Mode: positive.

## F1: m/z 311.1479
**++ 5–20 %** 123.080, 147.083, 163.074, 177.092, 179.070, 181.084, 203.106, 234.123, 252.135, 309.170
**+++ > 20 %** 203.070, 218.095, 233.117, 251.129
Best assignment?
Ion C16H23O6+, likely [M+H]+ of C16H22O6; structure open. Elutes at 302 s.
Assigned peaks: m/z 251.129 C14H19O4+; m/z 233.117 C14H17O3+; m/z 203.106 C13H15O2+; m/z 179.070 C10H11O3+; m/z 163.074 C10H11O2+

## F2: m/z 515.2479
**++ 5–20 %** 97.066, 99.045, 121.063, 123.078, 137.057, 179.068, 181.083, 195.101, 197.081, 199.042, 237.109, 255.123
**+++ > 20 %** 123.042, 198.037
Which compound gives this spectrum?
Best ion formula, uncertain: C21H35N6O9+. This spectrum alone may not be enough to confirm it. Elutes at 277 s.
Assigned peaks: m/z 179.068 C6H7N6O+; m/z 121.063 C6H7N3+•; m/z 99.045 C5H7O2+

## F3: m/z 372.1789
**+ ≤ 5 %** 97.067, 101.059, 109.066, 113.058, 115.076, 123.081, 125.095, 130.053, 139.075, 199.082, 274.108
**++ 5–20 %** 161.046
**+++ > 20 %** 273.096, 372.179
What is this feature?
Formula: undetermined. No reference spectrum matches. Elutes at 208 s.

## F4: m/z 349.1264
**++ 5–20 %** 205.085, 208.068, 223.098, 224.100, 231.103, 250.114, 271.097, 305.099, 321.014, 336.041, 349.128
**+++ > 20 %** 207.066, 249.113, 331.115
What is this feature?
Mass differences fit H2O to 331.115. Formula candidates: C19H19F2O4+, score 0.34. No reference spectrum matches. Elutes at 242 s.

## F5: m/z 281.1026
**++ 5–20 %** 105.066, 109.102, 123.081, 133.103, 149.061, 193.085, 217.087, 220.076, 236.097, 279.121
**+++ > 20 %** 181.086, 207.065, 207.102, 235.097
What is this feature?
Ion C14H17O6+, likely [M+H]+ of C14H16O6; structure open. Elutes at 238 s.
Assigned peaks: m/z 235.097 C13H15O4+; m/z 207.102 C12H15O3+; m/z 207.065 C11H11O4+; m/z 193.085 C11H13O3+; m/z 109.102 C8H13+

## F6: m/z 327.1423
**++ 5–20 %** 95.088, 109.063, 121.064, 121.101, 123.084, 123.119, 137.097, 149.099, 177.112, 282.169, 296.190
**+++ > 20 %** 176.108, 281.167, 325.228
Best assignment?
Small ions: 137.097 C9H13O+, 121.101 C9H13+. Formula: undetermined. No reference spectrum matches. Elutes at 311 s.

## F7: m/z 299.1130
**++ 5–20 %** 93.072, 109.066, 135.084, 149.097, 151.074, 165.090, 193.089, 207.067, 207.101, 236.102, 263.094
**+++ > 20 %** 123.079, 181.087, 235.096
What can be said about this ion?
Best ion formula, uncertain: C14H19O7+. Elutes at 203 s.
Assigned peaks: m/z 235.096 C13H15O4+; m/z 207.101 C12H15O3+; m/z 165.090 C10H13O2+; m/z 151.074 C9H11O2+

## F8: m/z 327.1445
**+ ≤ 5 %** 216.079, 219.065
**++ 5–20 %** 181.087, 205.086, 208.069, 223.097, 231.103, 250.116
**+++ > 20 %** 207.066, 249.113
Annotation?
Ion C16H23O7+, likely [M+H]+ of C16H22O7; structure open. Elutes at 242 s.
Assigned peaks: m/z 249.113 C14H17O4+; m/z 223.097 C12H15O4+; m/z 207.066 C11H11O4+; m/z 205.086 C12H13O3+

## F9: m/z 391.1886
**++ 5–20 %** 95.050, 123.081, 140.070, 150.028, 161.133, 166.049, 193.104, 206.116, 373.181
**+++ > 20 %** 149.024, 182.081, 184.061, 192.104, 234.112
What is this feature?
Small ions: 161.133 C12H17+, 95.050 C6H7O+. Formula: undetermined. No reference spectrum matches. Elutes at 218 s.

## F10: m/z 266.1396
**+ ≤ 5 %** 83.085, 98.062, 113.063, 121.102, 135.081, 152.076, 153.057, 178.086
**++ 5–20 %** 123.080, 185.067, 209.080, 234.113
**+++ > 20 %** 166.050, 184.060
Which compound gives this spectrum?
Mass differences fit CH4O to 234.113. Formula candidates: C14H20NO4+, score 0.75. Assuming C14H20NO4+: main product ions: 234.113 C13H16NO3+, 184.060 C8H10NO4+, 166.050 C8H8NO3+. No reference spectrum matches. Elutes at 207 s.

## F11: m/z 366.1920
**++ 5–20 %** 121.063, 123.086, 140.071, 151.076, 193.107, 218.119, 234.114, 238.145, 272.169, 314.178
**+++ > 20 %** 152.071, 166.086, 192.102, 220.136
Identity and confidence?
Best ion formula, uncertain: C19H28NO6+. Elutes at 205 s.
Assigned peaks: m/z 238.145 C13H20NO3+; m/z 234.114 C13H16NO3+; m/z 192.102 C11H14NO2+; m/z 166.086 C9H12NO2+; m/z 152.071 C8H10NO2+; m/z 151.076 C9H11O2+; m/z 140.071 C7H10NO2+
Candidates for C19H27NO6 [M+H]+, with the chance of each: CCOc1cc2c(cc1OCC)C(C(=O)O)N(C(=O)OC(C)(C)C)CC2 38%; other 62%

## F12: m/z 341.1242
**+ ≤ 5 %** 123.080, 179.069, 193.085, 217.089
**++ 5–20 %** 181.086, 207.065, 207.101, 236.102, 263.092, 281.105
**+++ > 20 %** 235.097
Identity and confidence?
Formula candidates: C17H17N4O4+, score 0.35. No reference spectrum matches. Elutes at 238 s.

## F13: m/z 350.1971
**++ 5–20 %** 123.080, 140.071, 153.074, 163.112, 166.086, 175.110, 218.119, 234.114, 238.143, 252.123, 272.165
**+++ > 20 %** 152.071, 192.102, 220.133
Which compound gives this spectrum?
Ion C19H28NO5+, likely [M+H]+ of C19H27NO5; structure open. Elutes at 206 s.
Assigned peaks: m/z 272.165 C17H22NO2+; m/z 252.123 C13H18NO4+; m/z 238.143 C13H20NO3+; m/z 220.133 C13H18NO2+; m/z 218.119 C13H16NO2+; m/z 192.102 C11H14NO2+; m/z 166.086 C9H12NO2+; m/z 163.112 C11H15O+; m/z 152.071 C8H10NO2+; m/z 140.071 C7H10NO2+
Candidates for C19H27NO5 [M+H]+, with the chance of each: Cladosporiumin A, CC(C)=C1NC(=O)C(CC=CCC(C)O)(C2CC(=O)OC(C)C2)C1=O 43%; other 57%

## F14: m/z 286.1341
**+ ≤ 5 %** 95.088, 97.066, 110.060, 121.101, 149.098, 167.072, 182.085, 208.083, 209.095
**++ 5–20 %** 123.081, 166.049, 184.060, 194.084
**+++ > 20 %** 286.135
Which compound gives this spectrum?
Small ions: 121.101 C9H13+, 97.066 C6H9O+. Formula: undetermined. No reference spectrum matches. Elutes at 210 s.

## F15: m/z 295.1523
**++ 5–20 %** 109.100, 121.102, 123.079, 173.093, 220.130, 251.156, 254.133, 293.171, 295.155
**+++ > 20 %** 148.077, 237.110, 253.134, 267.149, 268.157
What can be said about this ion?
Small ions: 121.102 C9H13+. Formula: undetermined. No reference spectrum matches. Elutes at 284 s.

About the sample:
Mass spectrometer: impact HD
Study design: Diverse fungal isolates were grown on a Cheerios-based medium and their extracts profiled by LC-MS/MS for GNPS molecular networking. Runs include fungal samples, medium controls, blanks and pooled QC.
Run details: run type: blank
Dataset: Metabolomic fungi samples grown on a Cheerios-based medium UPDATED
